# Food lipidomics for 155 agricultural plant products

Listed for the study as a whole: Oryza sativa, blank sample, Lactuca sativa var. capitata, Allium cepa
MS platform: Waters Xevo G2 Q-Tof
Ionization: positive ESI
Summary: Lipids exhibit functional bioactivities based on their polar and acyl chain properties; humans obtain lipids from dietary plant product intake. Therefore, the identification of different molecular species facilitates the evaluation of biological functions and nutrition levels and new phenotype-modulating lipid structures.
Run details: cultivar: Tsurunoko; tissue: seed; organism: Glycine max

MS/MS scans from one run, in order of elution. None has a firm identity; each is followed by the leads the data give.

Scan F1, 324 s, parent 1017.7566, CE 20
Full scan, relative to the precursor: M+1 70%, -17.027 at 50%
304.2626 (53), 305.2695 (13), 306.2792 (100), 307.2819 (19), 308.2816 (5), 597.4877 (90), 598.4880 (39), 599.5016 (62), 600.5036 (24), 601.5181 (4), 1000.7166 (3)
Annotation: C59H106N2O9P+; most likely C59H102NO9P as [M+NH4]+. No structure assigned.
Ranked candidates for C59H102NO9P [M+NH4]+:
  0.23 CCC=CCC=CCC=CCCCCCCCC(=O)OCC(COP(=O)(O)OCCNC(=O)CCCCCCCC=CCC=CCCCCC)OC(=O)CCCCCCCC=CCC=CCCCCC
  0.77 not listed
Peak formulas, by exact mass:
  306.2792: C20H36NO+
  304.2626: C20H34NO+

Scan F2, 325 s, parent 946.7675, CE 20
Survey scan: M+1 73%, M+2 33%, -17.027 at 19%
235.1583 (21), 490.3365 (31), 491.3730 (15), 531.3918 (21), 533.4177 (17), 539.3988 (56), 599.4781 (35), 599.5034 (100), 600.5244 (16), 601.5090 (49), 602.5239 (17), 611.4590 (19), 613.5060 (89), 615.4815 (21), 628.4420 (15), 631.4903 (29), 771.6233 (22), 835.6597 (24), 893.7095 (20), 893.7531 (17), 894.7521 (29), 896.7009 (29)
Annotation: Tentative composition C57H104NO9+. This scan alone may not settle the call.
Peak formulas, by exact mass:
  893.7531: C57H99NO6+•
  835.6597: C50H91O9+
  631.4903: C39H67O6+
  628.4420: C34H62NO9+
  615.4815: C35H67O8+
  613.5060: C36H69O7+
  602.5239: C39H70O4+•
  601.5090: C38H67NO4+•
  600.5244: C35H70NO6+
  599.5034: C39H67O4+
  533.4177: C33H57O5+
  491.3730: C30H51O5+
  490.3365: C25H48NO8+
  235.1583: C14H21NO2+•

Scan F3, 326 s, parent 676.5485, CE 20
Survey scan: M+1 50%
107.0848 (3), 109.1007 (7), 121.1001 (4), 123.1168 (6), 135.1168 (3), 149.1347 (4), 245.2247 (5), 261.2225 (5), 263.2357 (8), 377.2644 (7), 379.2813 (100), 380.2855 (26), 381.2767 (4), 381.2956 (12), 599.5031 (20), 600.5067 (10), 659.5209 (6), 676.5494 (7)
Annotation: Tentative composition C41H74NO6+. This scan alone may not settle the call.

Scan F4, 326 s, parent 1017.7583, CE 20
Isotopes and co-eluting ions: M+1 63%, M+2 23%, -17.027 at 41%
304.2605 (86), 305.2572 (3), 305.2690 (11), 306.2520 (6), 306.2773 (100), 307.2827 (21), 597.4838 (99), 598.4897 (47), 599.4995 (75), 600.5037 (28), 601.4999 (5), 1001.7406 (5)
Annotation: C59H106N2O9P+; most likely C59H102NO9P as [M+NH4]+. No structure assigned.
Ranked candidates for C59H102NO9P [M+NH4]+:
  0.23 CCC=CCC=CCC=CCCCCCCCC(=O)OCC(COP(=O)(O)OCCNC(=O)CCCCCCCC=CCC=CCCCCC)OC(=O)CCCCCCCC=CCC=CCCCCC
  0.77 not listed
Peak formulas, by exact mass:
  306.2773: C20H36NO+
  305.2690: C17H37O4+

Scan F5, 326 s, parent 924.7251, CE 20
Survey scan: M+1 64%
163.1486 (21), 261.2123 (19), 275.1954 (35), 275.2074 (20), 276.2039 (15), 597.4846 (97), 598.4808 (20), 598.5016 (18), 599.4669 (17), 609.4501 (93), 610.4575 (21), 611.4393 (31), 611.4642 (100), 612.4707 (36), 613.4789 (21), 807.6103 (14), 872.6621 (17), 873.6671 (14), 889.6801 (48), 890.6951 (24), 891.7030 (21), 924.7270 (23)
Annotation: Tentative composition C57H98NO8+.
Peak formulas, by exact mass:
  924.7270: precursor
  890.6951: C57H94O7+•
  807.6103: C51H83O7+
  613.4789: C39H65O5+
  612.4707: C39H64O5+•
  611.4642: C39H63O5+
  611.4393: C34H61NO8+•
  610.4575: C39H62O5+•
  609.4501: C39H61O5+
  599.4669: C38H63O5+
  598.5016: C35H68NO6+
  598.4808: C38H64NO4+
  597.4846: C39H65O4+
  163.1486: C12H19+

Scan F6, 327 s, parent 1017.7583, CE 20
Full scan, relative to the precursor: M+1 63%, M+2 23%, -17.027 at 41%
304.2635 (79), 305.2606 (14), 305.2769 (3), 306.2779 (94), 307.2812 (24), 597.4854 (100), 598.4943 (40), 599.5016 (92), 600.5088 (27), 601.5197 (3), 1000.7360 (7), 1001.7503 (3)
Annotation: C59H106N2O9P+; most likely C59H102NO9P as [M+NH4]+. No structure assigned.
Ranked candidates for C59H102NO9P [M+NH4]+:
  0.23 CCC=CCC=CCC=CCCCCCCCC(=O)OCC(COP(=O)(O)OCCNC(=O)CCCCCCCC=CCC=CCCCCC)OC(=O)CCCCCCCC=CCC=CCCCCC
  0.77 not listed
Peak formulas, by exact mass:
  1000.7360: C59H103NO9P+
  600.5088: C35H71NO4P+
  598.4943: C35H69NO4P+
  306.2779: C20H36NO+
  304.2635: C20H34NO+

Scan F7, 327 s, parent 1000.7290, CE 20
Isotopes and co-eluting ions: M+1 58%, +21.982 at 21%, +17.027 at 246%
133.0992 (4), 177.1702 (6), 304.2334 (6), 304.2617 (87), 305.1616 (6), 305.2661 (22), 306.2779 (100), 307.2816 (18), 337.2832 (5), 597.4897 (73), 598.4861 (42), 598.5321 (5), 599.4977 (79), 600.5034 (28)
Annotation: C59H103NO9P+; most likely C59H102NO9P as [M+H]+. No structure assigned.
Ranked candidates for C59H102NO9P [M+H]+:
  0.12 CCC=CCC=CCC=CCCCCCCCC(=O)OC(COC(=O)CCCCCCCC=CCC=CCCCCC)COP(=O)(O)OCCNC(=O)CCCCCCCC=CCC=CCCCCC
  0.88 not listed
Peak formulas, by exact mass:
  598.4861: C38H64NO4+
  306.2779: C20H36NO+
  304.2617: C20H34NO+

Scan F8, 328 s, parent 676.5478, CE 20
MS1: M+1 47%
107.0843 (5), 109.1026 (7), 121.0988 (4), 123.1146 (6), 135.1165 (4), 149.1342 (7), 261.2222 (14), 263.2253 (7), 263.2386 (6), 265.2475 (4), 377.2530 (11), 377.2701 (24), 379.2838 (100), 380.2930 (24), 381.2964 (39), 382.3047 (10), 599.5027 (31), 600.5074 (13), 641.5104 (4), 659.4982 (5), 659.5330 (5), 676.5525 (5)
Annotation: Tentative composition C41H74NO6+.
Peak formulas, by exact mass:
  676.5525: precursor
  599.5027: C39H67O4+
  380.2930: C23H40O4+•
  379.2838: C23H39O4+
  377.2701: C23H37O4+
  263.2386: C18H31O+
  261.2222: C18H29O+
  135.1165: C10H15+

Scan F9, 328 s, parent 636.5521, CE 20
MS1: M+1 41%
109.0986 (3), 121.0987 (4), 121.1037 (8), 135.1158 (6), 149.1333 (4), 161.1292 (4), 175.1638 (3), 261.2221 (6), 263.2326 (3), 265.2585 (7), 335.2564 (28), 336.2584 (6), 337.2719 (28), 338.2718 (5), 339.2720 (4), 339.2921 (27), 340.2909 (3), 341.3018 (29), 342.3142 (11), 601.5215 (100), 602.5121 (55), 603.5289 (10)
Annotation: Tentative composition C39H74NO5+. This scan alone may not settle the call.
Peak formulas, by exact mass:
  602.5121: C38H68NO4+
  601.5215: C39H69O4+
  342.3142: C24H40N+
  339.2921: C24H37N+•
  337.2719: C21H37O3+
  335.2564: C21H35O3+
  261.2221: C18H29O+
  135.1158: C10H15+

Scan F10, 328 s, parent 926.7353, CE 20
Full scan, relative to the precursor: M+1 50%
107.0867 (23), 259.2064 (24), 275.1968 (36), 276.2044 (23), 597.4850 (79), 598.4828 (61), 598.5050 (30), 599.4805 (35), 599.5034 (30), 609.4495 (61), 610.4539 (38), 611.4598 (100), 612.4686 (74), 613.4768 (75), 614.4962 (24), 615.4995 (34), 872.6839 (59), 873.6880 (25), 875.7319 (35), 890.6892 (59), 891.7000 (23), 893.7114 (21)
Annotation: Tentative composition C57H98NO8+. Class: Glycerolipids. The selected precursor is its M+2 isotope peak.

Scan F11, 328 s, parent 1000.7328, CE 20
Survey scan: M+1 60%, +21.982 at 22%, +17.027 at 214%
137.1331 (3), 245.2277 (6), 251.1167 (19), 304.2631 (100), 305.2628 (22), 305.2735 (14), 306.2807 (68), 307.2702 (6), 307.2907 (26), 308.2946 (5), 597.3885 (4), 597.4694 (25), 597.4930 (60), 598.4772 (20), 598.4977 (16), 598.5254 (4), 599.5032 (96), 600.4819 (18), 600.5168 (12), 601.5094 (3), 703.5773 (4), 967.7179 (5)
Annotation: Tentative composition C59H103NO9P+.
Ranked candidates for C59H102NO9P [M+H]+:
  0.12 CCC=CCC=CCC=CCCCCCCCC(=O)OC(COC(=O)CCCCCCCC=CCC=CCCCCC)COP(=O)(O)OCCNC(=O)CCCCCCCC=CCC=CCCCCC
  0.88 not listed
Peak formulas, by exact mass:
  599.5032: C39H67O4+
  597.3885: C33H58O7P+
  306.2807: C20H36NO+
  305.2735: C20H35NO+•
  304.2631: C20H34NO+
  251.1167: C13H17NO4+•
  245.2277: C18H29+

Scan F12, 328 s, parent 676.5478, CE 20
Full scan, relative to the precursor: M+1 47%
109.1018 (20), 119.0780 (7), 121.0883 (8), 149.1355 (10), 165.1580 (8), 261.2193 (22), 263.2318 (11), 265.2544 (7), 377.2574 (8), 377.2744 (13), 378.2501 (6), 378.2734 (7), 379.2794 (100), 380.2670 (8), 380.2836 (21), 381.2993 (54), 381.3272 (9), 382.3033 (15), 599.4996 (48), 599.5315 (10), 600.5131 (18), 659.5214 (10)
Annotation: Ion formula C41H74NO6+; adduct and structure open.

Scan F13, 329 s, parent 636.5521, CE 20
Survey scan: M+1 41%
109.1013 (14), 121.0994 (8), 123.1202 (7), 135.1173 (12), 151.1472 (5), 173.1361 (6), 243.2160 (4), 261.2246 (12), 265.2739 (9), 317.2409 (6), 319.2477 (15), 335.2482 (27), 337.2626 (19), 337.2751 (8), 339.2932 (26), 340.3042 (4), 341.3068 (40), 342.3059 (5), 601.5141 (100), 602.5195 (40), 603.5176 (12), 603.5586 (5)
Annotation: Tentative composition C39H74NO5+. This scan alone may not settle the call.

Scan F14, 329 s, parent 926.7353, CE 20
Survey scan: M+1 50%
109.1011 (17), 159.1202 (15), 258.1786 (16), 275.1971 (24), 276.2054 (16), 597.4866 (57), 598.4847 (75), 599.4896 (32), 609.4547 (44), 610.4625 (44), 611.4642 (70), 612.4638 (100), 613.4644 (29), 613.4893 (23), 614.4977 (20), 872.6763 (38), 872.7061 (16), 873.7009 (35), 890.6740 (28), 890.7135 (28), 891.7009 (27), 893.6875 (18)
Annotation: Tentative composition C57H98NO8+. The selected precursor is its M+2 isotope peak.

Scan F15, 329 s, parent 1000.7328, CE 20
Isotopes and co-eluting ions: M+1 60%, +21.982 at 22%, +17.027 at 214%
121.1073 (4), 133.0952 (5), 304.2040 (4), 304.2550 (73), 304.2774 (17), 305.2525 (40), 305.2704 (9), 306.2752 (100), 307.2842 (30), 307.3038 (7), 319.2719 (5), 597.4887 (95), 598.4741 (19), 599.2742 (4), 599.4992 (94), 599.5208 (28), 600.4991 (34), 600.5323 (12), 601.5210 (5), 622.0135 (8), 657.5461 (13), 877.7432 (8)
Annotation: Ion formula C59H103NO9P+; adduct and structure open. Class: Glycerophospholipids.
Peak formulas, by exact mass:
  657.5461: C42H73O5+
  601.5210: C39H69O4+
  600.4991: C38H66NO4+
  305.2704: C17H37O4+

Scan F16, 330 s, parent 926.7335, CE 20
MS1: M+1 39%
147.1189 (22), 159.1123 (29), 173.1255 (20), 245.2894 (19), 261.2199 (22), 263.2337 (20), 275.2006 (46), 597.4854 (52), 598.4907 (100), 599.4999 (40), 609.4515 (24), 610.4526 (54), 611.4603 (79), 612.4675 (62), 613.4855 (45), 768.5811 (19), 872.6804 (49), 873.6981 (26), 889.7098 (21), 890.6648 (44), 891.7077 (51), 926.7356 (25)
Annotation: Ion formula C57H100NO8+; adduct and structure open. This scan alone may not settle the call.

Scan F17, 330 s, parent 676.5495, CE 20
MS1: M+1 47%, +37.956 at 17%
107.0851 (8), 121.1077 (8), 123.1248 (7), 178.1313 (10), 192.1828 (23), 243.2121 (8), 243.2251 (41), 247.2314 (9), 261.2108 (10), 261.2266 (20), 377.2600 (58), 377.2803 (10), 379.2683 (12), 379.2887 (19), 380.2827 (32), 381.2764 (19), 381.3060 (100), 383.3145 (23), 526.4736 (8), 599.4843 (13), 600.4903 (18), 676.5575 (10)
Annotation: Ion formula C41H74NO6+; adduct and structure open. This scan alone may not settle the call. Some main peaks are unassigned, so the spectrum may be mixed.

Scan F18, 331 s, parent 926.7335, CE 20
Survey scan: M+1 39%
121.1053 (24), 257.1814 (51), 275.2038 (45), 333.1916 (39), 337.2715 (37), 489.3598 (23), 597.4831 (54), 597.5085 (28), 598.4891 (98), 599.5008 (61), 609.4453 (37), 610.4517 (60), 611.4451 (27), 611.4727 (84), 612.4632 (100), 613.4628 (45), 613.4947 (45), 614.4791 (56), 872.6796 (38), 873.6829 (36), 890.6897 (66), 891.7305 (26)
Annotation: Ion formula C57H100NO8+; adduct and structure open. This scan alone may not settle the call.

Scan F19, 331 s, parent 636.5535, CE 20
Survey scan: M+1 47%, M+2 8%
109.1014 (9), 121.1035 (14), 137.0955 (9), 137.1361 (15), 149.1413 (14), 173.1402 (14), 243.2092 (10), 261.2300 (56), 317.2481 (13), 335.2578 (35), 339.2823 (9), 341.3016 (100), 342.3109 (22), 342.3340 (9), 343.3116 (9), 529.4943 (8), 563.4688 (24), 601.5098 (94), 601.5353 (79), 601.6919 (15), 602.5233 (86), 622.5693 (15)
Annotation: Tentative composition C39H74NO5+.

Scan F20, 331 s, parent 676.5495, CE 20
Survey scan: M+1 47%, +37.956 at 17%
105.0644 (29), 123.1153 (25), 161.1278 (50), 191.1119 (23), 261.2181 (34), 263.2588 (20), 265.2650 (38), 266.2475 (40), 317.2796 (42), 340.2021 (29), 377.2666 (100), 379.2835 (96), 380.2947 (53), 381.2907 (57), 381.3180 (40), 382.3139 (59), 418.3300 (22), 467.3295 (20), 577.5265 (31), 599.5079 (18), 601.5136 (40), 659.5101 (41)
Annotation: Tentative composition C41H74NO6+. This scan alone may not settle the call.

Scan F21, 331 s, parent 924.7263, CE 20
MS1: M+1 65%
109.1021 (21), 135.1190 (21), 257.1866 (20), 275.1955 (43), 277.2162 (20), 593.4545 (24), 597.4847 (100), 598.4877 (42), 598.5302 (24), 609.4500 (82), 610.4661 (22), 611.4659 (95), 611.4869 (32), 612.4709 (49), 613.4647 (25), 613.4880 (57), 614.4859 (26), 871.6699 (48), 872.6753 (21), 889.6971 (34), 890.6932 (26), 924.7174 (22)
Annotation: Ion formula C57H98NO8+; adduct and structure open. Class: Glycerolipids. This scan alone may not settle the call.
Peak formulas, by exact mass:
  890.6932: C56H92NO7+
  889.6971: C57H93O7+
  614.4859: C39H66O5+•
  613.4647: C35H65O8+
  612.4709: C39H64O5+•
  611.4869: C36H67O7+
  611.4659: C39H63O5+
  610.4661: C35H64NO7+
  609.4500: C39H61O5+
  597.4847: C39H65O4+
  593.4545: C39H61O4+
  277.2162: C18H29O2+
  109.1021: C8H13+

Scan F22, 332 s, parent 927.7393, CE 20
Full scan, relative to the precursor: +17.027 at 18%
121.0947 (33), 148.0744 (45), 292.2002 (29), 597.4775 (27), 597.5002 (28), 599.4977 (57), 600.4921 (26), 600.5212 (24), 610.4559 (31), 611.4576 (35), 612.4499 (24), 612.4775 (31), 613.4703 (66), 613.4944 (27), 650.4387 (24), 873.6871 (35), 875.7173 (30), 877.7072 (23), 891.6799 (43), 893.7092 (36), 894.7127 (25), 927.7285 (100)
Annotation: Tentative composition C56H99N2O8+. This scan alone may not settle the call.
Peak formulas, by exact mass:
  893.7092: C56H95NO7+•
  877.7072: C55H93N2O6+
  873.6871: C52H93N2O8+
  613.4944: C38H65N2O4+
  612.4775: C39H64O5+•
  611.4576: C38H61NO5+•
  600.5212: C35H70NO6+
  599.4977: C34H67N2O6+
  597.5002: C38H65N2O3+
  597.4775: C38H63NO4+•
